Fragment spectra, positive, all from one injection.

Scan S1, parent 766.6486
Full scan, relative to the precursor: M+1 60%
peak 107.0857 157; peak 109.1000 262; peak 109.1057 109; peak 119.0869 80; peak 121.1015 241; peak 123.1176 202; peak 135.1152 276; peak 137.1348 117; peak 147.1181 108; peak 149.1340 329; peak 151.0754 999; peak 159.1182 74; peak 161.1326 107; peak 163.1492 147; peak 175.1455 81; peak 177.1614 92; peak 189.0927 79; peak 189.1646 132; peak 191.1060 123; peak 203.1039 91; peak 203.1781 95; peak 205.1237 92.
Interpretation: Ion C53H84NO2+, likely [M+NH4]+ of C53H80O2; structure open. Elutes at 473 s. Energy setting: 20.
Possible structures for C53H80O2 [M+NH4]+ (probability): Plastoquinone, CC(C)=CCCC(C)=CCCC(C)=CCCC(C)=CCCC(C)=CCCC(C)=CCCC(C)=CCCC(C)=CCCC(C)=CCC1=CC(=O)C(C)=C(C)C1=O: 46% | CC(C)=CCCC(C)=CCCC(C)=CCCC(C)=CCCC(C)=CCCC=C(C)CCC(C)=CCCC(C)=CCCC(C)=CCC1=CC(=O)C(C)=C(C)C1=O: 4% | other: 50%
Assigned peaks: 107.0857 = C8H11+ | 109.1000 = C8H13+ | 119.0869 = C9H11+ | 121.1015 = C9H13+ | 123.1176 = C9H15+ | 147.1181 = C11H15+ | 151.0754 = C9H11O2+ | 159.1182 = C12H15+ | 161.1326 = C12H17+ | 163.1492 = C12H19+ | 189.1646 = C14H21+ | 191.1060 = C12H15O2+ | 203.1781 = C15H23+ | 205.1237 = C13H17O2+

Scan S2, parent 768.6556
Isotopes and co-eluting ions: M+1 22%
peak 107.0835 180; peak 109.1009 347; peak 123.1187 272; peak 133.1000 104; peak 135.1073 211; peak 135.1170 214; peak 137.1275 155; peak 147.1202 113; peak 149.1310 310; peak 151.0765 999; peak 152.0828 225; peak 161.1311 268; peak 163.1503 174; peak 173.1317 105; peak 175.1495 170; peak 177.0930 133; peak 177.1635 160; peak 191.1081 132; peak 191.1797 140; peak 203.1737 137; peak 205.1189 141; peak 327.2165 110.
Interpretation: Best ion formula, uncertain: C53H84NO2+. The selected precursor is its M+2 isotope peak. Elutes at 473 s. Energy setting: 20.

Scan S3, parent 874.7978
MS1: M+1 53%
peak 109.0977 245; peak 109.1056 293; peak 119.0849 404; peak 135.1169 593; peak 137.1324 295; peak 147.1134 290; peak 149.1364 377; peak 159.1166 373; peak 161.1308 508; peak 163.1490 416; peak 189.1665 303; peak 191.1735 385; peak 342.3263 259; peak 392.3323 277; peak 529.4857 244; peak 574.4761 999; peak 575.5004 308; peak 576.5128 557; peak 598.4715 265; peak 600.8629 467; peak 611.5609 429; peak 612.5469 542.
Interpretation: Fragments with one fitting formula: 163.1490 C12H19+, 159.1166 C12H15+, 137.1324 C10H17+, 135.1169 C10H15+. No formula scored well. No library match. Elutes at 474 s. Energy setting: 20.

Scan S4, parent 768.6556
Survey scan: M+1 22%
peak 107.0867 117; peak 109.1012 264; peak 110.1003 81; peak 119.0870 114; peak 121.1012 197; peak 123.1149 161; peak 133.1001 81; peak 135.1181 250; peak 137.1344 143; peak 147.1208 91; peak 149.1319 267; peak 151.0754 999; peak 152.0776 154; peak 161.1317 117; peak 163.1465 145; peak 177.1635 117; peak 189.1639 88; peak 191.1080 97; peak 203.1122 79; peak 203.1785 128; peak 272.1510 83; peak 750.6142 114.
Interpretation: Ion C53H84NO2+, likely [M+NH4]+ of C53H80O2; structure open. The selected precursor is its M+2 isotope peak. Elutes at 472 s. Energy setting: 20.

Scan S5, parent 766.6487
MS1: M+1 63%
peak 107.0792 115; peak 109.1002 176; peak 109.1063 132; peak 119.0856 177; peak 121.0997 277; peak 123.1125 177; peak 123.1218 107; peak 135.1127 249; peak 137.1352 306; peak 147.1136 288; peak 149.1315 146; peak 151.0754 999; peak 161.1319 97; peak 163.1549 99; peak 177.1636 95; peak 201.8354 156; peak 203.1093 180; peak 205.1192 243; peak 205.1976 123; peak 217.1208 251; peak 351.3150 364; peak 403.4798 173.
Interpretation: Best ion formula, uncertain: C53H84NO2+. Some main peaks are unassigned, so the spectrum may be mixed. Elutes at 476 s. Energy setting: 20.

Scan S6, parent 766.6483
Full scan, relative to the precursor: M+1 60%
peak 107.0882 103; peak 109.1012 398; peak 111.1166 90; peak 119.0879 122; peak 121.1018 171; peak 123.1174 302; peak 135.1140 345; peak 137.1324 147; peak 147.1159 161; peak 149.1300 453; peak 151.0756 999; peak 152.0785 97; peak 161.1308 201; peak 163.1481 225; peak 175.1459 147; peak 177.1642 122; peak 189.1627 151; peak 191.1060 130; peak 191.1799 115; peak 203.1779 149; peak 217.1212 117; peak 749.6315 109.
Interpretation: Ion C53H84NO2+, likely [M+NH4]+ of C53H80O2; structure open. Elutes at 474 s. Energy setting: 20.
Possible structures for C53H80O2 [M+NH4]+ (probability): Plastoquinone, CC(C)=CCCC(C)=CCCC(C)=CCCC(C)=CCCC(C)=CCCC(C)=CCCC(C)=CCCC(C)=CCCC(C)=CCC1=CC(=O)C(C)=C(C)C1=O: 46% | CC(C)=CCCC(C)=CCCC(C)=CCCC(C)=CCCC(C)=CCCC=C(C)CCC(C)=CCCC(C)=CCCC(C)=CCC1=CC(=O)C(C)=C(C)C1=O: 4% | other: 50%
Assigned peaks: 109.1012 = C8H13+ | 111.1166 = C8H15+ | 121.1018 = C9H13+ | 123.1174 = C9H15+ | 137.1324 = C10H17+ | 147.1159 = C11H15+ | 151.0756 = C9H11O2+ | 163.1481 = C12H19+ | 177.1642 = C13H21+ | 189.1627 = C14H21+ | 191.1060 = C12H15O2+ | 191.1799 = C14H23+ | 203.1779 = C15H23+ | 217.1212 = C14H17O2+

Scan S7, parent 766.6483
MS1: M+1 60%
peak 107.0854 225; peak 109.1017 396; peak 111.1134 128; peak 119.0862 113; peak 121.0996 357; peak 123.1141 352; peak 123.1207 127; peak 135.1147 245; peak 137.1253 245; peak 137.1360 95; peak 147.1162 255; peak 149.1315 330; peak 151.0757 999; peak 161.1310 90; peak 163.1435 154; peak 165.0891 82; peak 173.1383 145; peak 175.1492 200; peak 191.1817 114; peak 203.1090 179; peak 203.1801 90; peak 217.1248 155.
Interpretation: [M+NH4]+ of C53H80O2; a weak lead is Plastoquinone, CC(C)=CCCC(C)=CCCC(C)=CCCC(C)=CCCC(C)=CCCC(C)=CCCC(C)=CCCC(C)=CCCC(C)=CCC1=CC(=O)C(C)=C(C)C1=O or something close to it. Class: Prenol lipids. A better scan would help confirm this. Elutes at 474 s. Energy setting: 20.
Possible structures for C53H80O2 [M+NH4]+ (probability): Plastoquinone, CC(C)=CCCC(C)=CCCC(C)=CCCC(C)=CCCC(C)=CCCC(C)=CCCC(C)=CCCC(C)=CCCC(C)=CCC1=CC(=O)C(C)=C(C)C1=O: 28% | CC(C)=CCCC(C)=CCCC(C)=CCCC(C)=CCCC(C)=CCCC=C(C)CCC(C)=CCCC(C)=CCCC(C)=CCC1=CC(=O)C(C)=C(C)C1=O: 5% | CC(C)=CCCC(C)=CCCC(C)=CCCC(C)=CCCC(C)=CCCC(C)=CCCC(C)=CCCC(C)=CCCC(C)=CCCC1=CC(=O)C=C(C)C1=O: 3% | other: 64%
Assigned peaks: 107.0854 = C8H11+ | 109.1017 = C8H13+ | 119.0862 = C9H11+ | 147.1162 = C11H15+ | 149.1315 = C11H17+ | 151.0757 = C9H11O2+ | 175.1492 = C13H19+ | 203.1801 = C15H23+

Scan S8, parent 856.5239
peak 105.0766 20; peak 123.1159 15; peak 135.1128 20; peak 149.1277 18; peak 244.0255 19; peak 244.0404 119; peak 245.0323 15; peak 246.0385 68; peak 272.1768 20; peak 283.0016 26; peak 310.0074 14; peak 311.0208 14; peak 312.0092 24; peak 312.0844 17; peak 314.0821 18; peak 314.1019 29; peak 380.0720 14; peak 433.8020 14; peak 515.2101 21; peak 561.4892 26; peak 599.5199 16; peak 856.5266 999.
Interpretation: Fragments with one fitting formula: 149.1277 C6H17N2O2+. No formula scored well. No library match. Elutes at 473 s. Energy setting: 20.

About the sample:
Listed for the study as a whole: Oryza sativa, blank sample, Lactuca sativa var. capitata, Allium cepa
MS platform: Waters Xevo G2 Q-Tof
Sample: organism: Allium fistulosum; tissue: leaf, stem
Data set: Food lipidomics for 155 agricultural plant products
